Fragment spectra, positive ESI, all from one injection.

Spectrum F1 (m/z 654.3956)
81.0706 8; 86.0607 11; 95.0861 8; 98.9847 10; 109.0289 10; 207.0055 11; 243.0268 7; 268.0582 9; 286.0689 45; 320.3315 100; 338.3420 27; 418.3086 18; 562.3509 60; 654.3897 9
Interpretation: Low-mass fragments fit 109.0289 C6H5O2+, 95.0861 C7H11+, 86.0607 C4H8NO+, 81.0706 C6H9+. Ranked ion formulas (unconfirmed): C31H61NO11P+, score 0.33; C29H62NNaO11P+, score 0.09. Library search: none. Retention 9.7 min.

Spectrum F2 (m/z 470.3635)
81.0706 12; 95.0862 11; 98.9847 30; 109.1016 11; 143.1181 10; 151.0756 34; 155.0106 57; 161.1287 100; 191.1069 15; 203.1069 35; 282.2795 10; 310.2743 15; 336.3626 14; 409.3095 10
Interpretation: Ion formula C30H48NO3+; adduct and structure open. Much of the strong signal is not assigned to this ion. Retention 9.6 min.

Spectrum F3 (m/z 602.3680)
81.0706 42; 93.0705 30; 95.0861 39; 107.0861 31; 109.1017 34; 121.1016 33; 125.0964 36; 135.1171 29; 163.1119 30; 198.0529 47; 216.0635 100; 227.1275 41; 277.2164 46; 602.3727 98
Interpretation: Ranked ion formulas (unconfirmed): C34H52NO8+, score 0.59. Under C34H52NO8+: fragment formulas: 277.2164 C18H29O2+, 227.1275 C12H19O4+, 163.1119 C11H15O+, 135.1171 C10H15+, 125.0964 C8H13O+, 121.1016 C9H13+, 109.1017 C8H13+, 107.0861 C8H11+, 95.0861 C7H11+, 93.0705 C7H9+, 81.0706 C6H9+. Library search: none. Retention 9.7 min.

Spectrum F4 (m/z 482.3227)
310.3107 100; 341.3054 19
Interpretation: [M+H]+ of C23H48NO7P; a weak lead is GP-NAE 18:0, CCCCCCCCCCCCCCCCCC(=O)NCCOP(=O)(O)OCC(O)CO or something close to it. Class: Glycerophospholipids. Estimated probability 0.50. Retention 9.7 min.
Peak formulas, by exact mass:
- 341.3054 C21H41O3+
- 310.3107 C20H40NO+
Structure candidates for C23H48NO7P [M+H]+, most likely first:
- GP-NAE 18:0, CCCCCCCCCCCCCCCCCC(=O)NCCOP(=O)(O)OCC(O)CO 0.50
- CCCCCCCCCCCCCCCCCC(=O)C(CN)OP(=O)(O)OCC(O)CO 0.04
- other 0.46

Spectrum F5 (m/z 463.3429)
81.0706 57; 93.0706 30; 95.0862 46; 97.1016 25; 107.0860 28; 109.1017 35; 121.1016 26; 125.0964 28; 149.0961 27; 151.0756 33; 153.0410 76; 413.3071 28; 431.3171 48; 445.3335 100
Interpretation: Precursor loses H2O to 445.3335, CH4O to 431.3171. Low-mass fragments fit 121.1016 C9H13+, 109.1017 C8H13+, 107.0860 C8H11+, 97.1016 C7H13+, 95.0862 C7H11+, 93.0706 C7H9+, 81.0706 C6H9+. No confident formula. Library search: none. Retention 9.7 min.

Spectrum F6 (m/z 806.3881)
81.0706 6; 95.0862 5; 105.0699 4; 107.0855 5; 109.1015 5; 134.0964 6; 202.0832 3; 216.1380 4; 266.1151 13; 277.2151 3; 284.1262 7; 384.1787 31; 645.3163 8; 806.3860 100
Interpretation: Low-mass fragments fit 134.0964 C9H12N+, 109.1015 C8H13+, 107.0855 C8H11+, 105.0699 C8H9+, 95.0862 C7H11+, 81.0706 C6H9+. No confident formula. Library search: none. Retention 10.1 min.

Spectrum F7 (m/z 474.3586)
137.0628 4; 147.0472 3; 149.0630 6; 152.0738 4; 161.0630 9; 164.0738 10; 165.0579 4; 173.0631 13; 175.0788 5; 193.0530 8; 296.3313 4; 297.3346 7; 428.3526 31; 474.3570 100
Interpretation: Tentative composition C29H48NO4+. The call may need more than this one scan. Retention 9.7 min.

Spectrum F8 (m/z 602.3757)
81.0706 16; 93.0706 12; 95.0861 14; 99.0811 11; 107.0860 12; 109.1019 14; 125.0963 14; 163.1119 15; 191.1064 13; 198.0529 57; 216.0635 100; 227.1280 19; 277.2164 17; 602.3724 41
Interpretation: Low-mass fragments fit 109.1019 C8H13+, 107.0860 C8H11+, 99.0811 C6H11O+, 95.0861 C7H11+, 93.0706 C7H9+, 81.0706 C6H9+. No confident formula. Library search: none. Retention 9.7 min.

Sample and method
Species: Mus musculus
Instrument: Q Exactive
Preparation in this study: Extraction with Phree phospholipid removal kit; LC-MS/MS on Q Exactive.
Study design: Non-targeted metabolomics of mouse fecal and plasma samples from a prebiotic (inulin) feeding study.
Treatment: inulin prebiotic
Material: feces
Extract: Phree phospholipid removal kit
Dataset: Plasma and Fecal Samples
Accession: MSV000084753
